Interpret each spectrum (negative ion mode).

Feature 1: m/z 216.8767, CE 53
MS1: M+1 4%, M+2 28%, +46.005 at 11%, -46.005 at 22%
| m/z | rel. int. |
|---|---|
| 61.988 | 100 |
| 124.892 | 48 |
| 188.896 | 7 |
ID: Reads as inorganic or metal-containing ion. Estimated probability 0.80. Elutes at 29.2 min.

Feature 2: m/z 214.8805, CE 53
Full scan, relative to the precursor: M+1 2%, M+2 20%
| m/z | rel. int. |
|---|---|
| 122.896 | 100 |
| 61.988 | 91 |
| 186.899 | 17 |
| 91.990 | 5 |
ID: Reads as inorganic or metal-containing ion. Estimated probability 0.80. Elutes at 29.2 min.

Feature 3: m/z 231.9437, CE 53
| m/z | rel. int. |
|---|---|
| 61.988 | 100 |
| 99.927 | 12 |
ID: Reads as inorganic or metal-containing ion. This scan alone may not settle the call. Estimated probability 0.78. Elutes at 29.2 min.

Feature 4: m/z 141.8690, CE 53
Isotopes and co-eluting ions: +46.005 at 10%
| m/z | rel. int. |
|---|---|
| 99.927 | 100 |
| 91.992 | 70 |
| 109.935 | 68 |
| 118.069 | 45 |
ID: Reads as inorganic or metal-containing ion. This scan alone may not settle the call. Estimated probability 0.78. Elutes at 29.2 min.

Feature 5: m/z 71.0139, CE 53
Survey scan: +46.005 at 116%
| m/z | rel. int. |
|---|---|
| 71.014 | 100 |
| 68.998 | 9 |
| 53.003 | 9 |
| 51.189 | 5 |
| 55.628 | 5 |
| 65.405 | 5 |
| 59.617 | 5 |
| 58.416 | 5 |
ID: Ion C3H3O2-, likely [M-H]- of C3H4O2; structure open. Elutes at 29.3 min.

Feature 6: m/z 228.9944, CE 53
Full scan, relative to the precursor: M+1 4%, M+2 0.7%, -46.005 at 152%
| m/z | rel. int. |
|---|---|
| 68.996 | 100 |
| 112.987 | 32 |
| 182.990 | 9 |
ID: Ion formula C4H3F6O4-; adduct and structure open. Estimated probability 0.99. Elutes at 29.3 min.
Peaks:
  182.990: C3HF6O2-
  68.996: CF3-

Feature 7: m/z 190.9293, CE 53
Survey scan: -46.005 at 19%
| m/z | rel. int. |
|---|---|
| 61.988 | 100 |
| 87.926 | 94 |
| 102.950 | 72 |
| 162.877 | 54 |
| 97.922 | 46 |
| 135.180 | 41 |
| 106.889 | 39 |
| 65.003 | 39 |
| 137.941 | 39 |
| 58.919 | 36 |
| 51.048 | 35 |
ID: Reads as inorganic or metal-containing ion. Estimated probability 0.65. Elutes at 29.3 min.

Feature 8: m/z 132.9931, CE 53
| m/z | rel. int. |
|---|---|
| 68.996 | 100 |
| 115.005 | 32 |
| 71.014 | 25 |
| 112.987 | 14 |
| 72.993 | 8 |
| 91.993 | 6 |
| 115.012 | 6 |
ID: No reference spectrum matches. No confident formula. Small ions: 71.014 C3H3O2-. The spectrum may be mixed. Elutes at 29.3 min.

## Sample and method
Sample origin: Mus musculus
Instrument: Thermo Q Exactive Orbitrap
Run details: treatment: intracerebroventricular leptin; material: duodenum intestinal content; time: 4 h after injection; dose: 3 µg per mouse; chromatography: HILIC; Merck SeQuant ZIC-HILIC (150 x 2.1 mm, 5 µm); treatment group: Leptin
Data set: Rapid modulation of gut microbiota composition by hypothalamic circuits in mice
